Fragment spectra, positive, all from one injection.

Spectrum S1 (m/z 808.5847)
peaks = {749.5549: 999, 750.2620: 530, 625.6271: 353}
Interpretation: Composition C44H84NNaO8P+; not identified further. This scan alone may not settle the call. RT 20.7 min.

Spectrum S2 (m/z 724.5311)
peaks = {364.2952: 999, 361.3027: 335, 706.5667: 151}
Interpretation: Composition C41H75NO7P+; not identified further. This scan alone may not settle the call. RT 20.4 min.

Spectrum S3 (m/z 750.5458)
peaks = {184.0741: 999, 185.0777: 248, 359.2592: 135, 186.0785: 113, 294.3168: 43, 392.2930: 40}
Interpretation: Best ion formula, uncertain: C43H77NO7P+. Class: Glycerophospholipids. (p = 0.82). RT 20.9 min.
Fragment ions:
392.2930 C20H43NO4P+
359.2592 C23H35O3+
294.3168 C20H40N+
184.0741 C5H15NO4P+

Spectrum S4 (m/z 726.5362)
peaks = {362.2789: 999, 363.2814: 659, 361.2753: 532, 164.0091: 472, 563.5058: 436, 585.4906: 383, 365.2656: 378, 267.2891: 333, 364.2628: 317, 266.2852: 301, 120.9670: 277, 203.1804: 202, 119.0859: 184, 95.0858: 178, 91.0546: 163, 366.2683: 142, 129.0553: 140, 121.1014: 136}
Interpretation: Composition C41H75NO7P+; not identified further. What was isolated is the M+2 isotope of that ion. RT 20.3 min.

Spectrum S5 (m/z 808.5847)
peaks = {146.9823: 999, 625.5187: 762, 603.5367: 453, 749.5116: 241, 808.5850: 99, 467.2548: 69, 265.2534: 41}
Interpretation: Composition C44H84NNaO8P+; not identified further. Class: Glycerophospholipids. (p = 0.95). RT 20.7 min.
Fragment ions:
808.5850 C44H84NNaO8P+ precursor
749.5116 C41H75NaO8P+ (C3H9N lost)
467.2548 C23H41NaO6P+
265.2534 C18H33O+
146.9823 C2H5NaO4P+

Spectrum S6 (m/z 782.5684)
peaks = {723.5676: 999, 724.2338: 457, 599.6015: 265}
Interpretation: Best ion formula, uncertain: C42H82NNaO8P+. This scan alone may not settle the call. RT 20.5 min.

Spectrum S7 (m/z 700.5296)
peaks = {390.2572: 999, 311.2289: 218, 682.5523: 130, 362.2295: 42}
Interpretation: Best ion formula, uncertain: C39H75NO7P+. This scan alone may not settle the call. Some main peaks are unassigned, so the spectrum may be mixed. RT 20.4 min.

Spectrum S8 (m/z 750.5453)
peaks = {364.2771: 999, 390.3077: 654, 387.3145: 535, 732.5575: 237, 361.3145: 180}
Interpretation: Best ion formula, uncertain: C43H77NO7P+. This scan alone may not settle the call. (p = 0.79). RT 20.5 min.
Fragment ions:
387.3145 C25H41NO2+•

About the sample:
Organism: Homo sapiens
Acquired on: LTQ Orbitrap Velos
Preparation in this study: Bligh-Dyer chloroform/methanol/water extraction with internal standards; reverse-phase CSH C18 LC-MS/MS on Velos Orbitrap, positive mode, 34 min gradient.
Treatment: viral protein S plasmid
Strain: HEK293T
Time: 48 h
Material: cells
Study: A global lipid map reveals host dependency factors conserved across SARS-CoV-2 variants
